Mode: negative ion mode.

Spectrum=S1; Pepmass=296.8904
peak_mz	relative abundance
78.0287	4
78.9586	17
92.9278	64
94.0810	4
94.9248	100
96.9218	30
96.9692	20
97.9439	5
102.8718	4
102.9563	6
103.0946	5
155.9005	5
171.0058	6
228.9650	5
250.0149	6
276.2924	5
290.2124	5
Likely inorganic or metal-containing ion. Confidence 0.80. Eluted at 0.7 min. Collision energy 35.

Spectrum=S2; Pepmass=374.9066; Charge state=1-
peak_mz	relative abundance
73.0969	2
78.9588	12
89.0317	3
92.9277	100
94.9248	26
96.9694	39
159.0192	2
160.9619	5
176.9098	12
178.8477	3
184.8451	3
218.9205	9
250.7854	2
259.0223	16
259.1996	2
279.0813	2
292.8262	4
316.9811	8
Likely inorganic or metal-containing ion. Confidence 0.80. The spectrum may be mixed. Eluted at 0.7 min. Collision energy 35.

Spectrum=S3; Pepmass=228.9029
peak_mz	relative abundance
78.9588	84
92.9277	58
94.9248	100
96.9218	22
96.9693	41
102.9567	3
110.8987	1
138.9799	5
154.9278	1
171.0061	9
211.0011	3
Likely inorganic or metal-containing ion. Confidence 0.80. Eluted at 0.7 min. Collision energy 35.

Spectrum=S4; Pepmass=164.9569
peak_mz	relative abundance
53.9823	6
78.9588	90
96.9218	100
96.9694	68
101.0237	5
Likely inorganic or metal-containing ion. Confidence 0.80. Eluted at 0.7 min. Collision energy 35.

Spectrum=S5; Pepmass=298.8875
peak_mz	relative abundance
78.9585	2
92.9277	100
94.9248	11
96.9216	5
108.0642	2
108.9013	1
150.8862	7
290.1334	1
Likely inorganic or metal-containing ion. Confidence 0.80. Eluted at 0.7 min. Collision energy 35.

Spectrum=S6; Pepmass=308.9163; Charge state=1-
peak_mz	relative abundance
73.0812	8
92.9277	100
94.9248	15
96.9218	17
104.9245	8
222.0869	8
Likely inorganic or metal-containing ion. This scan alone may not settle the call. Confidence 0.78. The spectrum may be mixed. Eluted at 0.7 min. Collision energy 35.

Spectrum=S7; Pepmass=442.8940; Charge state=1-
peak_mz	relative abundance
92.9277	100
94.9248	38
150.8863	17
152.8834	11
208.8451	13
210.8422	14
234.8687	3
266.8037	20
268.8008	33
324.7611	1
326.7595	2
Likely inorganic or metal-containing ion. Confidence 0.80. The spectrum may be mixed. Eluted at 0.7 min. Collision energy 35.

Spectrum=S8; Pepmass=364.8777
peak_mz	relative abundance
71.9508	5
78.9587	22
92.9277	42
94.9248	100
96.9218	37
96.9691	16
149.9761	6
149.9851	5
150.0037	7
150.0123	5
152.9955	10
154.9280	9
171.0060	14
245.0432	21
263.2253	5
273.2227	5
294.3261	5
Likely inorganic or metal-containing ion. Confidence 0.80. Eluted at 0.7 min. Collision energy 35.

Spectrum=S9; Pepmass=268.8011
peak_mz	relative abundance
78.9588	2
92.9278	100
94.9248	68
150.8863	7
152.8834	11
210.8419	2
Likely inorganic or metal-containing ion. Confidence 0.80. Eluted at 0.7 min. Collision energy 35.

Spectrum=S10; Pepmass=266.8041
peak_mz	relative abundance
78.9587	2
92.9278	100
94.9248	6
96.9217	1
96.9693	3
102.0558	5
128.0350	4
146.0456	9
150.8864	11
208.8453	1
Likely inorganic or metal-containing ion. Confidence 0.80. Eluted at 0.7 min. Collision energy 35.

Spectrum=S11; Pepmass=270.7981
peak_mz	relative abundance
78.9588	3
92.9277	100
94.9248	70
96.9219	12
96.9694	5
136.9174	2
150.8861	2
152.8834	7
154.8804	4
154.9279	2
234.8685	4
Likely inorganic or metal-containing ion. Confidence 0.80. Eluted at 0.7 min. Collision energy 35.

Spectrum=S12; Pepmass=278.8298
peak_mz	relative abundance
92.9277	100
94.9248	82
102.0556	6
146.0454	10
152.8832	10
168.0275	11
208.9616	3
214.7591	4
Likely inorganic or metal-containing ion. Confidence 0.80. Eluted at 0.7 min. Collision energy 35.

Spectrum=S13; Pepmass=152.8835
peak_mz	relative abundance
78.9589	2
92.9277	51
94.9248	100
Likely inorganic or metal-containing ion. This scan alone may not settle the call. Confidence 0.75. Eluted at 0.7 min. Collision energy 35.

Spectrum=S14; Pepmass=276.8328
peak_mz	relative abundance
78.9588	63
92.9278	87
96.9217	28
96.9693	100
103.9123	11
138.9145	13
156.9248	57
Likely inorganic or metal-containing ion. Confidence 0.80. Eluted at 0.7 min. Collision energy 35.

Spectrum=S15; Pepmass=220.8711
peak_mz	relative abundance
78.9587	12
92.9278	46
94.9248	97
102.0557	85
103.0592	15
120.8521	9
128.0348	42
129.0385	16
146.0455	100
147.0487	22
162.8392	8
Likely inorganic or metal-containing ion. This scan alone may not settle the call. Confidence 0.78. Eluted at 0.7 min. Collision energy 35.

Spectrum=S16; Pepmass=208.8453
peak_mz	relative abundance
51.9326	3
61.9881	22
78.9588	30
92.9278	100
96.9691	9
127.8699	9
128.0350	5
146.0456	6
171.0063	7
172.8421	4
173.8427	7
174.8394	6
Likely inorganic or metal-containing ion. Confidence 0.80. Eluted at 0.7 min. Collision energy 35.

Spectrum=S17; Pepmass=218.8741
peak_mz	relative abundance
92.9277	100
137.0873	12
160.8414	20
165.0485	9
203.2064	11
Likely inorganic or metal-containing ion. This scan alone may not settle the call. Confidence 0.77. Eluted at 0.7 min. Collision energy 35.

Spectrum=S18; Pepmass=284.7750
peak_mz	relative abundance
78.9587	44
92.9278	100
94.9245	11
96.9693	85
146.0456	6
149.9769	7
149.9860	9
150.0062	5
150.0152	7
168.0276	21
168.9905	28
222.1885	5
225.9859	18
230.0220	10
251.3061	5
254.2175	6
Likely inorganic or metal-containing ion. Confidence 0.80. Eluted at 0.7 min. Collision energy 35.

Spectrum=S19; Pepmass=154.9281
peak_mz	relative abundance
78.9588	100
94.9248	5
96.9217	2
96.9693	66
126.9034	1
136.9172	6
Likely inorganic or metal-containing ion. Confidence 0.80. Eluted at 0.7 min. Collision energy 35.

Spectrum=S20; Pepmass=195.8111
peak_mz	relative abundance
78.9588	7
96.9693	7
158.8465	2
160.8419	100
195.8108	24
Likely inorganic or metal-containing ion. Confidence 0.80. Eluted at 0.7 min. Collision energy 35.

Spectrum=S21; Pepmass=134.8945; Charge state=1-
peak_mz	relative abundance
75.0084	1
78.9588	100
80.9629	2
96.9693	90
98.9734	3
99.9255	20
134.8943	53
Likely inorganic or metal-containing ion. Confidence 0.80. Eluted at 0.7 min. Collision energy 35.

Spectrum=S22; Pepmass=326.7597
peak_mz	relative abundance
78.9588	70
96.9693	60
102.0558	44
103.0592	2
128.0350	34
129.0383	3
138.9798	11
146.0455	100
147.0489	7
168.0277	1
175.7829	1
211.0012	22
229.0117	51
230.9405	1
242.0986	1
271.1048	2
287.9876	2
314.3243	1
Likely inorganic or metal-containing ion. This scan alone may not settle the call. Confidence 0.78. Eluted at 0.7 min. Collision energy 35.

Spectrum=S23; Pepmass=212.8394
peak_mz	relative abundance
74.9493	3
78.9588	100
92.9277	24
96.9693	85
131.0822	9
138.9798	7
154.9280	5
Likely inorganic or metal-containing ion. Confidence 0.80. The spectrum may be mixed. Eluted at 0.7 min. Collision energy 35.

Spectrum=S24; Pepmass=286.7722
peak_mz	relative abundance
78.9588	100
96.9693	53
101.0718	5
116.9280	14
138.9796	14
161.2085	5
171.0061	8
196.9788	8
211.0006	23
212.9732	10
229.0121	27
Likely inorganic or metal-containing ion. Confidence 0.80. The spectrum may be mixed. Eluted at 0.7 min. Collision energy 35.

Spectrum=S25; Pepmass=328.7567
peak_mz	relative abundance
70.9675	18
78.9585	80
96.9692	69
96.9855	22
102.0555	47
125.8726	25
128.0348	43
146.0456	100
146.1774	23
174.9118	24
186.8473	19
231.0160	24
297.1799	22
Likely inorganic or metal-containing ion. This scan alone may not settle the call. Confidence 0.78. Eluted at 0.7 min. Collision energy 35.

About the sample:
Sample origin: Vibrio cholerae
Mass spectrometer: Thermo Fusion Orbitrap
Sample: method: rp neg; material: bacterial cells; strain: N16961 background
Dataset: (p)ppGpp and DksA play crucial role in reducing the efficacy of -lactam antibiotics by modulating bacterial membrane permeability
